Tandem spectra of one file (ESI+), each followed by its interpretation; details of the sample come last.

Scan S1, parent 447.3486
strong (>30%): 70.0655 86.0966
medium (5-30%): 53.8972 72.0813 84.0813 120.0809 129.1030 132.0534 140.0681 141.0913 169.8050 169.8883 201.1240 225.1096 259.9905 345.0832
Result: Fragments with one fitting formula: 141.0913 C8H13O2+, 129.1030 C6H13N2O+, 120.0809 C8H10N+, 86.0966 C5H12N+, 84.0813 C5H10N+, 72.0813 C4H10N+, 70.0655 C4H8N+. Possible markers: 120.0809 (phenylalanine immonium), 86.0966 (leucine or isoleucine immonium), 84.0813 (lysine or pipecolate immonium). Elutes at 1.4 min.

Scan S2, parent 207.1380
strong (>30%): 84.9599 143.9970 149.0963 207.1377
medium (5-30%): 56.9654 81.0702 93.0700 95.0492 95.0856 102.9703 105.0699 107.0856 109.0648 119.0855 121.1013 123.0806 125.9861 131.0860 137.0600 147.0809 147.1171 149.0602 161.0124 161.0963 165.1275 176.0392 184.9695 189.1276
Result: Ion formula C13H19O2+; adduct and structure open. Elutes at 1.4 min.

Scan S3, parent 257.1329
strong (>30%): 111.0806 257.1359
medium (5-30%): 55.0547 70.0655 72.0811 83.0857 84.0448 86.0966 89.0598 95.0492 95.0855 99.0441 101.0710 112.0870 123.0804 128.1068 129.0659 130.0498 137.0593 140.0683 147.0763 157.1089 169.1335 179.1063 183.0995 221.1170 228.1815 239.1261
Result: Fragments with one fitting formula: 129.0659 C5H9N2O2+, 101.0710 C4H9N2O+, 95.0855 C7H11+, 89.0598 C4H9O2+, 86.0966 C5H12N+, 84.0448 C4H6NO+, 83.0857 C6H11+, 72.0811 C4H10N+, 70.0655 C4H8N+, 55.0547 C4H7+. Possible markers: 89.0598 (polyethylene glycol unit), 86.0966 (leucine or isoleucine immonium), 84.0448 (glutamate or glutamine fragment). Elutes at 1.5 min.

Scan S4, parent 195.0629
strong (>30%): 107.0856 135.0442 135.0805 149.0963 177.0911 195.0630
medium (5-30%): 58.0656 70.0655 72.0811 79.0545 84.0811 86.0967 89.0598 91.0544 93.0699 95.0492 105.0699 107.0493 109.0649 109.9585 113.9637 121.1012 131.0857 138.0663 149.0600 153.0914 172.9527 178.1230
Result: Fragments with one fitting formula: 93.0699 C7H9+, 89.0598 C4H9O2+, 79.0545 C6H7+, 58.0656 C3H8N+. Possible markers: 89.0598 (polyethylene glycol unit). Elutes at 1.5 min.

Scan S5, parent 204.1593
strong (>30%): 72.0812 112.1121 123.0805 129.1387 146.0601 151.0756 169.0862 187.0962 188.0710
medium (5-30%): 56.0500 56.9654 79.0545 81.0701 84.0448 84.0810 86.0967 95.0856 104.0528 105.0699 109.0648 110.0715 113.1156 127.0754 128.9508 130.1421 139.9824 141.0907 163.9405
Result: Ion formula C10H22NO3+; adduct and structure open. Elutes at 1.5 min.

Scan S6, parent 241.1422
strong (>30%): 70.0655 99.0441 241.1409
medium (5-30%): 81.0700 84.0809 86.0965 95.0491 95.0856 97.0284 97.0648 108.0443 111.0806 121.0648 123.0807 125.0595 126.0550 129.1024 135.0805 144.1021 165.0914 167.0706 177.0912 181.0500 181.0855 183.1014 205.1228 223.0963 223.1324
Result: Neutral losses: H2O to 223.1324, C6H10O4 to 95.0856. Fragments with one fitting formula: 123.0807 C8H11O+, 111.0806 C7H11O+, 95.0856 C7H11+, 86.0965 C5H12N+, 84.0809 C5H10N+, 81.0700 C6H9+, 70.0655 C4H8N+. Possible markers: 86.0965 (leucine or isoleucine immonium), 84.0809 (lysine or pipecolate immonium), 70.0655 (proline immonium). Elutes at 1.5 min.

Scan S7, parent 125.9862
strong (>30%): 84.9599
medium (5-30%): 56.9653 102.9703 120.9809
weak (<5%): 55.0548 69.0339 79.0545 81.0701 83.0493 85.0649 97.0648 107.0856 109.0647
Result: Reads as calcium adduct ion (CaC3H4NO2+). Estimated probability 0.65. Elutes at 1.5 min.

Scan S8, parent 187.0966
strong (>30%): 95.0856 [C7H11+ (C2H4O4 lost)] 123.0805 [C8H11O+ (CH2O2 + H2O lost)] 151.0755 [C9H11O2+ (2 H2O lost)] 155.0339
medium (5-30%): 55.9349 79.0544 [C6H7+ (C3H8O4 lost)] 81.0701 [C6H9+ (C3H6O4 lost)] 84.9599 85.0286 [C4H5O2+ (C5H10O2 lost)] 86.0966 88.0216 99.0805 [C6H11O+ (C3H4O3 lost)] 105.0699 [C8H9+ (CH6O4 lost)] 107.0857 [C8H11+ (CH4O4 lost)] 109.0649 [C7H9O+ (C2H6O3 lost)] 111.0444 [C6H7O2+ (C3H8O2 lost)] 127.0390 [C6H7O3+ (C3H8O lost)] 127.0756 [C7H11O2+ (C2H4O2 lost)] 128.9509 141.0547 [C7H9O3+ (C2H6O lost)] 141.0911 [C8H13O2+ (CH2O2 lost)] 145.1335 163.9404 169.0861 [C9H13O3+ (H2O lost)] 181.9506 187.0972 [C9H15O4+ precursor]
weak (<5%): 110.0682 123.9457
Result: C9H15O4+; most likely C9H14O4 as [M+H]+. No structure assigned. Estimated probability 0.88. Elutes at 1.5 min.

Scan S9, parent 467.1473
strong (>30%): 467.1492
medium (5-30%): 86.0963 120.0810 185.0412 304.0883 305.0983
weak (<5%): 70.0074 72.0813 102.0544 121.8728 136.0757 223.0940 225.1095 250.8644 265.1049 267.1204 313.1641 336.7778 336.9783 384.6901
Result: Fragments with one fitting formula: 120.0810 C8H10N+, 102.0544 C4H8NO2+, 86.0963 C5H12N+, 72.0813 C4H10N+. Possible markers: 120.0810 (phenylalanine immonium), 86.0963 (leucine or isoleucine immonium). Elutes at 1.5 min.

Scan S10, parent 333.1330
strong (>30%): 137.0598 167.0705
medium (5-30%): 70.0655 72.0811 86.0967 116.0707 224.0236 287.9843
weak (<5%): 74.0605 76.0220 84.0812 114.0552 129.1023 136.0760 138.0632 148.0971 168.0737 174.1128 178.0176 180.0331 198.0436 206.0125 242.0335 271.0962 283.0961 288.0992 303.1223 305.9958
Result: Possibly a dimer of the ion at 167.0705. Fragments with one fitting formula: 116.0707 C5H10NO2+, 86.0967 C5H12N+, 72.0811 C4H10N+, 70.0655 C4H8N+. Elutes at 1.5 min.

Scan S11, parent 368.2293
strong (>30%): 110.0713 [C5H8N3+] 166.0613 [C7H8N3O2+] 220.1086 [C11H14N3O2+ (C6H16N2O2 lost)] 237.1348 [C11H17N4O2+ (C6H13NO2 lost)] 269.1604 [C12H21N4O3+ (C5H9NO lost)]
medium (5-30%): 70.0656 [C4H8N+] 72.0812 [C4H10N+] 84.0810 [C5H10N+] 86.0966 [C5H12N+] 129.1023 [C6H13N2O+] 136.0762 [C8H10NO+] 138.0665 [C6H8N3O+] 156.0772 [C6H10N3O2+] 164.1183 [C9H14N3+] 178.1342 [C10H16N3+ (C7H14N2O4 lost)] 209.1402 [C10H17N4O+ (C7H13NO3 lost)] 223.1553 [C11H19N4O+ (C6H11NO3 lost)] 251.1504 [C12H19N4O2+ (C5H11NO2 lost)] 255.1453 [C11H19N4O3+ (C6H11NO lost)] 368.2296 [C17H30N5O4+ precursor]
weak (<5%): 95.0602 130.0862 137.0602 167.0702 175.0786 176.1188 237.1103 269.1881
Result: Tentatively CC(C)CC(NC(=O)C(Cc1cnc[nH]1)NC(=O)C(N)C(C)C)C(=O)O or a related isomer (C17H29N5O4, [M+H]+). Class: Polypeptides. Estimated probability 0.52. Elutes at 1.5 min.
Candidates for C17H29N5O4 [M+H]+, with the chance of each: CCC(C)C(NC(=O)C(Cc1cnc[nH]1)NC(=O)C(N)C(C)C)C(=O)O: 0.12; CC(C)CC(NC(=O)C(Cc1cnc[nH]1)NC(=O)C(N)C(C)C)C(=O)O: 0.12; something else: 0.76

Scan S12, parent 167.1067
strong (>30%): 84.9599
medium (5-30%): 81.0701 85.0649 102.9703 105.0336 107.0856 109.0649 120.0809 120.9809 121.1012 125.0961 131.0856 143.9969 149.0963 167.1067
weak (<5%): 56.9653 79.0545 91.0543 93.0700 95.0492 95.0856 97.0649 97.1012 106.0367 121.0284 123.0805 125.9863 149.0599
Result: C10H15O2+; most likely C10H14O2 as [M+H]+. No structure assigned. Much of the strong signal is not assigned to this ion. Elutes at 1.5 min.

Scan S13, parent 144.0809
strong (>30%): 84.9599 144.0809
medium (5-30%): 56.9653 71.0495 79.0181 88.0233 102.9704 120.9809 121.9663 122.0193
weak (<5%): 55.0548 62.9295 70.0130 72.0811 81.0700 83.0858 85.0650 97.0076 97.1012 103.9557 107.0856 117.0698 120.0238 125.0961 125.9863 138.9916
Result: Best ion formula, uncertain: C10H10N+. A better scan would help confirm this. Much of the strong signal is not assigned to this ion. Elutes at 1.5 min.

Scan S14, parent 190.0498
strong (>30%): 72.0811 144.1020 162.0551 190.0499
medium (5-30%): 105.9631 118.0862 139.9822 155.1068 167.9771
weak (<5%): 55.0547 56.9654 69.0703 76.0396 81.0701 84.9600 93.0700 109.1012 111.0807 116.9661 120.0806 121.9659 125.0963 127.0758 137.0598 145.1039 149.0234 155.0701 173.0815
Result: Ion formula C10H8NO3+; adduct and structure open. A better scan would help confirm this. Much of the strong signal is not assigned to this ion. Elutes at 1.5 min.

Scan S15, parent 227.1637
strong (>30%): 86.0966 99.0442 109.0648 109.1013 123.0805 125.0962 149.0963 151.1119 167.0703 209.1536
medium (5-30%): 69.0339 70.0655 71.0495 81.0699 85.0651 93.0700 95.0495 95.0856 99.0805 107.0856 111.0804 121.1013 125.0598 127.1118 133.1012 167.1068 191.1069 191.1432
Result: Neutral losses: H2O to 209.1536, 2 H2O to 191.1432. Fragments with one fitting formula: 151.1119 C10H15O+, 109.1013 C8H13+, 107.0856 C8H11+, 99.0442 C5H7O2+, 95.0856 C7H11+, 95.0495 C6H7O+, 93.0700 C7H9+, 85.0651 C5H9O+, 81.0699 C6H9+, 71.0495 C4H7O+, 69.0339 C4H5O+. Elutes at 1.6 min.

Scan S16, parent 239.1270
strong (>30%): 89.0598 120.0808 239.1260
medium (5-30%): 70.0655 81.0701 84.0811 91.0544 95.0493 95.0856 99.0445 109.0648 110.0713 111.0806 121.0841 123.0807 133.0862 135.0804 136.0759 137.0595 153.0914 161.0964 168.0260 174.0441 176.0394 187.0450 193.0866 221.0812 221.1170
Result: Neutral losses: H2O to 221.1170, C2H6O to 193.0866. Fragments with one fitting formula: 123.0807 C8H11O+, 120.0808 C8H10N+, 110.0713 C5H8N3+, 99.0445 C5H7O2+, 95.0856 C7H11+, 95.0493 C6H7O+, 91.0544 C7H7+, 89.0598 C4H9O2+, 84.0811 C5H10N+, 81.0701 C6H9+, 70.0655 C4H8N+. Possible markers: 120.0808 (phenylalanine immonium), 110.0713 (histidine immonium), 91.0544 (benzyl or tropylium). Elutes at 1.6 min.

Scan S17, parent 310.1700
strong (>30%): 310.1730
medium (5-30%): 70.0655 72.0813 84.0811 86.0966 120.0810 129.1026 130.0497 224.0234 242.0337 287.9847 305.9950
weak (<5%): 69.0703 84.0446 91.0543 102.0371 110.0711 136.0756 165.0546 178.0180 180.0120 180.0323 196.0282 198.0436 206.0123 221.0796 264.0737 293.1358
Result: Fragments with one fitting formula: 129.1026 C6H13N2O+, 120.0810 C8H10N+, 110.0711 C5H8N3+, 91.0543 C7H7+, 86.0966 C5H12N+, 84.0811 C5H10N+, 84.0446 C4H6NO+, 72.0813 C4H10N+, 70.0655 C4H8N+, 69.0703 C5H9+. Possible markers: 120.0810 (phenylalanine immonium), 86.0966 (leucine or isoleucine immonium), 84.0811 (lysine or pipecolate immonium). Elutes at 1.6 min.

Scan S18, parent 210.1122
strong (>30%): 120.0809 [C8H10N+ (C3H6O3 lost)] 136.0758 [C8H10NO+ (C3H6O2 lost)] 151.0755 [C9H11O2+ (C2H5NO lost)] 210.1125 [C11H16NO3+ precursor]
medium (5-30%): 70.0656 [C4H8N+ (C7H8O3 lost)] 71.0494 [C4H7O+ (C7H9NO2 lost)] 91.0544 [C7H7+ (C4H9NO3 lost)] 93.0699 [C7H9+ (C4H7NO3 lost)] 95.0491 [C6H7O+ (C5H9NO2 lost)] 95.0855 [C7H11+ (C4H5NO3 lost)] 96.0444 [C5H6NO+ (C6H10O2 lost)] 99.0443 [C5H7O2+ (C6H9NO lost)] 105.0699 [C8H9+ (C3H7NO3 lost)] 107.0854 [C8H11+ (C3H5NO3 lost)] 109.0649 [C7H9O+ (C4H7NO2 lost)] 112.0868 119.0495 [C8H7O+ (C3H9NO2 lost)] 121.0648 [C8H9O+ (C3H7NO2 lost)] 123.0805 [C8H11O+ (C3H5NO2 lost)] 133.1012 141.0548 [C7H9O3+ (C4H7N lost)] 149.0603 [C9H9O2+ (C2H7NO lost)] 149.0959 [C10H13O+ (CH3NO2 lost)] 151.1119 [C10H15O+ (CHNO2 lost)] 167.0702 [C9H11O3+ (C2H5N lost)] 169.0499 177.0551 193.0857 [C11H13O3+ (NH3 lost)]
Result: Tentatively Tyrosine ethyl ester, CCOC(=O)C(N)Cc1ccc(O)cc1 or a related isomer (C11H15NO3, [M+H]+). Estimated probability 0.51. Elutes at 1.6 min.
Candidates for C11H15NO3 [M+H]+, with the chance of each: Tyrosine ethyl ester, CCOC(=O)C(N)Cc1ccc(O)cc1: 0.46; something else: 0.54

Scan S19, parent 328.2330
strong (>30%): 89.0598 [C4H9O2+] 133.0860 283.1750 [C12H27O7+ (C2H7N lost)]
medium (5-30%): 70.0655 72.0812 84.0809 86.0967 116.0708 129.1025 177.1124 [C8H17O4+ (C6H17NO3 lost)] 185.1652 239.1489 [C10H23O6+ (C4H11NO lost)] 284.1789 287.9849 309.1680 328.2303 [C14H34NO7+ precursor]
weak (<5%): 74.0605 99.0442 103.0392 110.0714 120.0807 125.0604 153.0547 185.0813 195.1233 [C8H19O5+ (C6H15NO2 lost)] 224.0226 287.1017 310.1718
Result: Best ion formula, uncertain: C14H34NO7+. Estimated probability 0.70. Elutes at 1.6 min.

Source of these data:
Species: Homo sapiens
Acquired on: Q Exactive
Study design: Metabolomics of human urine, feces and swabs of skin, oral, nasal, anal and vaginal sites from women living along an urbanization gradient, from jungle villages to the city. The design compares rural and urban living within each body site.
Material: vagina
Extract: ethanol-water (9:1)
Method: C18 positive ESI, Q Exactive
Clinical group: healthy
Project: Amerindians UrbanizationGradient
Repository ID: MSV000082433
